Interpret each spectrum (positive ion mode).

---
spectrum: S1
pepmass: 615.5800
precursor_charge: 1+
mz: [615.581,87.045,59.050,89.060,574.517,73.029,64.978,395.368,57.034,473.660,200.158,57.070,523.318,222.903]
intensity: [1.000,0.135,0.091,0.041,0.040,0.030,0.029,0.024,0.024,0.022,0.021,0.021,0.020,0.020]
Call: Reads as inorganic or metal-containing ion. This scan alone may not settle the call. Confidence 0.78. RT 439 s.

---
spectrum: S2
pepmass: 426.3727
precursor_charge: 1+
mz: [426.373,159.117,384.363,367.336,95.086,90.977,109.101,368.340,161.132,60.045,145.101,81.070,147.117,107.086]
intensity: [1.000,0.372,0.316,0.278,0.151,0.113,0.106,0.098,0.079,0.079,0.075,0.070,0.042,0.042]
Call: Ion formula probably C29H48NO+. This scan alone may not settle the call. Confidence 0.73. RT 439 s.
Peak assignments: 60.045 C2H6NO+; 81.070 C6H9+; 95.086 C7H11+; 107.086 C8H11+; 109.101 C8H13+; 145.101 C11H13+; 147.117 C11H15+; 159.117 C12H15+; 161.132 C12H17+; 367.336 C27H43+ loss of C2H5NO; 384.363 C27H46N+ loss of C2H2O; 426.373 precursor

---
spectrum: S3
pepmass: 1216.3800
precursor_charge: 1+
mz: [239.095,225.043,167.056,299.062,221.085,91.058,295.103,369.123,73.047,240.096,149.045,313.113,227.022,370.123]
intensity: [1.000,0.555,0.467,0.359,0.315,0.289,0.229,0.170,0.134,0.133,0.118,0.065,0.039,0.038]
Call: Reads as siloxane background ion. Confidence 0.95. RT 439 s.

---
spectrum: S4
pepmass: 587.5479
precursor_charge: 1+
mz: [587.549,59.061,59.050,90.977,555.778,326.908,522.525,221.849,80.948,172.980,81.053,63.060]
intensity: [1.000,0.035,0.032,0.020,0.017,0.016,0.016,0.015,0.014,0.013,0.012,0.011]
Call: Composition C36H72N2NaO2+; not identified further. Another ion of the same compound would help confirm this. RT 440 s.

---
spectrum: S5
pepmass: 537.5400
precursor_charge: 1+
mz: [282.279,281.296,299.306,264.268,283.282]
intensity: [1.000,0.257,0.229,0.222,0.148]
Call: Ion formula probably C34H69N2O2+. Confidence 0.63. RT 442 s.
Chance of each structure for C34H68N2O2 [M+H]+: N-[2-(hexadecanoylamino)ethyl]hexadecanamide, CCCCCCCCCCCCCCCC(=O)NCCNC(=O)CCCCCCCCCCCCCCC (0.33); N-(2-aminoethyl)-N-hexadecanoylhexadecanamide, CCCCCCCCCCCCCCCC(=O)N(CCN)C(=O)CCCCCCCCCCCCCCC (0.04); none of these (0.63)
Peak assignments: 264.268 C18H34N+; 281.296 C18H37N2+; 282.279 C18H36NO+; 299.306 C18H39N2O+

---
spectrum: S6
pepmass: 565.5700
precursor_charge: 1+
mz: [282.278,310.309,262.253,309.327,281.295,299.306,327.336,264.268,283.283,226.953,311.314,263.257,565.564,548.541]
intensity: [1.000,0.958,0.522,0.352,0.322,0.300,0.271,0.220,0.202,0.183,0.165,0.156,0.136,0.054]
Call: Likely N-[2-(hexadecanoylamino)ethyl]octadecanamide, CCCCCCCCCCCCCCCCCC(=O)NCCNC(=O)CCCCCCCCCCCCCCC or a close isomer (C36H72N2O2, [M+H]+). Confidence 0.71. RT 443 s.
Chance of each structure for C36H72N2O2 [M+H]+: N-[2-(hexadecanoylamino)ethyl]octadecanamide, CCCCCCCCCCCCCCCCCC(=O)NCCNC(=O)CCCCCCCCCCCCCCC (0.71); none of these (0.29)
Peak assignments: 262.253 C18H32N+; 264.268 C18H34N+; 281.295 C18H37N2+; 282.278 C18H36NO+; 299.306 C18H39N2O+; 309.327 C20H41N2+; 310.309 C20H40NO+; 327.336 C20H43N2O+; 548.541 C36H70NO2+ loss of NH3; 565.564 precursor

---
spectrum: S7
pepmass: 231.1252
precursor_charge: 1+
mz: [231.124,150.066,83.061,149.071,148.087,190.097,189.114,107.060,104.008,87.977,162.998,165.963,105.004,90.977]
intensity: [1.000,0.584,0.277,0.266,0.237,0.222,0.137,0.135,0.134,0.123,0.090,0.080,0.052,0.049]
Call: Ion formula probably C12H15N4O+. The call may need more than this one scan. Confidence 0.77. RT 443 s.
Peak assignments: 83.061 C4H7N2+; 107.060 C6H7N2+; 148.087 C8H10N3+ loss of C4H5NO; 149.071 C8H9N2O+ loss of C4H6N2; 150.066 C7H8N3O+ loss of C5H7N; 189.114 C10H13N4+ loss of C2H2O; 190.097 C10H12N3O+ loss of C2H3N; 231.124 precursor

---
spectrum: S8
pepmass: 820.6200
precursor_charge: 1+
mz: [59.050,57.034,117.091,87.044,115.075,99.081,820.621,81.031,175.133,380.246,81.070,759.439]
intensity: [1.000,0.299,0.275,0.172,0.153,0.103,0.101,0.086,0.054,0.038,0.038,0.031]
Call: Small ions: 99.081 C6H11O+, 87.044 C4H7O2+, 59.050 C3H7O+, 57.034 C3H5O+. RT 445 s.

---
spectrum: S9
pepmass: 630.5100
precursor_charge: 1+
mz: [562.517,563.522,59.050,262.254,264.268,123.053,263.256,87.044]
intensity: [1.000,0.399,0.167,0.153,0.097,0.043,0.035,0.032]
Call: Reads as inorganic or metal-containing ion. Confidence 0.80. RT 445 s.

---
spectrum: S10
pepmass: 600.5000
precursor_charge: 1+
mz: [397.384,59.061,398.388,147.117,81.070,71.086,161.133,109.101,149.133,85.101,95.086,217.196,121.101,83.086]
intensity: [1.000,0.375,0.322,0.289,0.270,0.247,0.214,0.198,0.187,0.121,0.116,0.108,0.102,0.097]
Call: Ion C38H66NO4+, likely [M+NH4]+ of C38H62O4; structure open. This scan alone may not settle the call. Confidence 0.71. RT 445 s.
Peak assignments: 71.086 C5H11+; 81.070 C6H9+; 83.086 C6H11+; 85.101 C6H13+; 95.086 C7H11+; 109.101 C8H13+; 121.101 C9H13+; 147.117 C11H15+; 149.133 C11H17+; 161.133 C12H17+; 217.196 C16H25+; 397.384 C29H49+

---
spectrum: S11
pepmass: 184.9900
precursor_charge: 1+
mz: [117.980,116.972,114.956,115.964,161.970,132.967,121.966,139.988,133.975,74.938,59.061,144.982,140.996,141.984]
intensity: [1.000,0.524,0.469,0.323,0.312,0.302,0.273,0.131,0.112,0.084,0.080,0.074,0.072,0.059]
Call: Reads as inorganic or metal-containing ion. Confidence 0.80. RT 445 s.

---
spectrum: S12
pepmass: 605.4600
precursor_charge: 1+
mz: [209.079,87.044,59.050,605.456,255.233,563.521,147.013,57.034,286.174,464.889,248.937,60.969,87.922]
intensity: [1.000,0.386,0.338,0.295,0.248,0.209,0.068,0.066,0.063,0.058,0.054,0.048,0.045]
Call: Small ions: 87.044 C4H7O2+, 59.050 C3H7O+, 57.034 C3H5O+. RT 445 s.

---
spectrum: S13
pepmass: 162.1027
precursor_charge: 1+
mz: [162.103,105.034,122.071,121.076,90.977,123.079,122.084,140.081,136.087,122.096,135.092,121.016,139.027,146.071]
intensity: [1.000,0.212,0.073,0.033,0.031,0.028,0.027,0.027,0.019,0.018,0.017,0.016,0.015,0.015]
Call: Ion C9H12N3+, likely [M+H]+ of C9H11N3; structure open. RT 445 s.

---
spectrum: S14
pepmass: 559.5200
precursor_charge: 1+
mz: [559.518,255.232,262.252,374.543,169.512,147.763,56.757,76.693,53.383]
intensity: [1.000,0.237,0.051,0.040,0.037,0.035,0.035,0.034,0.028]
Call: Ion formula probably C34H68N2NaO2+. Another ion of the same compound would help confirm this. Confidence 0.62. RT 448 s.
Peak assignments: 255.232 C16H31O2+; 559.518 precursor

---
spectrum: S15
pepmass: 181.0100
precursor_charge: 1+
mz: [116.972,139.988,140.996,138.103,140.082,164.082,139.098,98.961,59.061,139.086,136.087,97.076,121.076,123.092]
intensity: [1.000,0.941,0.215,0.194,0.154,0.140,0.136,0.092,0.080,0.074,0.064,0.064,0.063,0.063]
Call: Not annotated. RT 450 s.

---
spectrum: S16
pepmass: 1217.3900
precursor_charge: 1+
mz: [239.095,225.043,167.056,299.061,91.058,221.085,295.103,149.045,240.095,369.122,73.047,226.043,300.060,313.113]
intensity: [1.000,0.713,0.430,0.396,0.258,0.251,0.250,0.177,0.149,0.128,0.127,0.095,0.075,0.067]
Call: Reads as siloxane background ion. Confidence 0.95. RT 450 s.

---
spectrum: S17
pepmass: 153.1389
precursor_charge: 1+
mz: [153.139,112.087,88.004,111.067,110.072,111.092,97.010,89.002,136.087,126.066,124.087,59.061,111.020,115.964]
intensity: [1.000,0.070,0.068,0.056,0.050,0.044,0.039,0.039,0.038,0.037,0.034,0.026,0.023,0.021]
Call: Ion formula probably C9H17N2+. This scan alone may not settle the call. RT 453 s.

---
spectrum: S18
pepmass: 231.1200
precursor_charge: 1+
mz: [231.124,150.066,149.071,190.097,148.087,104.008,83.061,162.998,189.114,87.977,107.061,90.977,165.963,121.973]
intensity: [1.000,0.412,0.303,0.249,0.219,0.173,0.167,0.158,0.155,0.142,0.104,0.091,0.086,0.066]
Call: Small ions: 148.087 C8H10N3+, 107.061 C6H7N2+, 83.061 C4H7N2+. RT 454 s.

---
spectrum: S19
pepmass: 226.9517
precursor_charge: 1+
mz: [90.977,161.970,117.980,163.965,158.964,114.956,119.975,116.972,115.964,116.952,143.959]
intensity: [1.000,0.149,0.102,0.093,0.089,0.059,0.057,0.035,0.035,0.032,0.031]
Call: Reads as inorganic or metal-containing ion. Confidence 0.80. RT 454 s.

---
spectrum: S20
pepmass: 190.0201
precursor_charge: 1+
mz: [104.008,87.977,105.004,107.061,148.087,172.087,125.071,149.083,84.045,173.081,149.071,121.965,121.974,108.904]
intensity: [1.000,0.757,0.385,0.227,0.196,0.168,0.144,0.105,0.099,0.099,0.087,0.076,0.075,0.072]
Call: No confident match or formula. RT 455 s.

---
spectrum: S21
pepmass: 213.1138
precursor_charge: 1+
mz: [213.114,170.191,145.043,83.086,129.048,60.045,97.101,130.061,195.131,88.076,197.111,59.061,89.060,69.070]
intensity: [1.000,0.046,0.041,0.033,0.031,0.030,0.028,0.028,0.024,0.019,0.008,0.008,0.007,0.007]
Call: Ion formula probably C12H13N4+. Another ion of the same compound would help confirm this. RT 455 s.

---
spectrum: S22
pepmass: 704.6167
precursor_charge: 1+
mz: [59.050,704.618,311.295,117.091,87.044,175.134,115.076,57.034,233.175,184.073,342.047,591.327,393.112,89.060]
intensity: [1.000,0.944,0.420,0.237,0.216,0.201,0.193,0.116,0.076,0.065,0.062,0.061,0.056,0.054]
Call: Likely the lipid Cer 42:1;O4 (C42H83NO5, [M+Na]+). Another ion of the same compound would help confirm this. Confidence 0.85. RT 456 s.
Peak assignments: 57.034 C3H5O+; 59.050 C3H7O+; 87.044 C4H7O2+; 115.076 C6H11O2+; 117.091 C6H13O2+; 175.134 C9H19O3+; 233.175 C12H25O4+; 311.295 C20H39O2+; 704.618 precursor

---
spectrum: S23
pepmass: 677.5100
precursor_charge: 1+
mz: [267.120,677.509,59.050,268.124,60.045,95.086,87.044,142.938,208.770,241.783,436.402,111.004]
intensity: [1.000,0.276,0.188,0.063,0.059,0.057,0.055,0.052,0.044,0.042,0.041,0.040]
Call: Candidate ion formulas, none certain: C39H69N2O7+, score 0.30. Small ions: 95.086 C7H11+, 87.044 C4H7O2+, 60.045 C2H6NO+, 59.050 C3H7O+. RT 456 s.

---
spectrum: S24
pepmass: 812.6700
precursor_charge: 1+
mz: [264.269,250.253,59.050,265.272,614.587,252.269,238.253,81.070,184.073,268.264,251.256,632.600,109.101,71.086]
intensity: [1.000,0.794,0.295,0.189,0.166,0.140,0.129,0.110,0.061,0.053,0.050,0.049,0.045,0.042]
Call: Small ions: 81.070 C6H9+, 59.050 C3H7O+. RT 458 s.

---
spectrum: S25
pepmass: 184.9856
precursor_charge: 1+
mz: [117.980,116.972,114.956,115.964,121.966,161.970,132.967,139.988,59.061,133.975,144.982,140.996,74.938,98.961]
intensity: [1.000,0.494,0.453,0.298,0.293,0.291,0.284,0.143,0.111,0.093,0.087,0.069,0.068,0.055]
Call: Reads as inorganic or metal-containing ion. Confidence 0.80. RT 458 s.

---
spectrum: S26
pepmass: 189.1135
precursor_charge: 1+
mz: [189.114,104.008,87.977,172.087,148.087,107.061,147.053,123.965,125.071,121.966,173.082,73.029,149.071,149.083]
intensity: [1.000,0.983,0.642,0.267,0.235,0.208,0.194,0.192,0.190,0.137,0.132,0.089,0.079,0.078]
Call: Ion formula probably C10H13N4+. Possibly formed in the source. RT 459 s.

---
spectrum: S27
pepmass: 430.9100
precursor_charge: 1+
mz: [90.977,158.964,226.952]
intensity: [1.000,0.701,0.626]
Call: Reads as inorganic or metal-containing ion. Confidence 0.80. RT 461 s.

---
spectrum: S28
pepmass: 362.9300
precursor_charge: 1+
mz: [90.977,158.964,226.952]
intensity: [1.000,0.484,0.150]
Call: Likely salt cluster ion: C2H9O10SNa6+. Confidence 0.97. RT 462 s.

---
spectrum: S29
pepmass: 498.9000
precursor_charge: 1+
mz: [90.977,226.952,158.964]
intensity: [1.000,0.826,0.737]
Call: Likely salt cluster ion: C7H3O10F6Na6+. Confidence 0.96. RT 462 s.

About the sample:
Organism: Homo sapiens
Instrument: Q Exactive
Run details: material: feces; time: day 4; method: C18 reverse phase, positive ESI, Q Exactive; extract: ethanol-water (9:1)
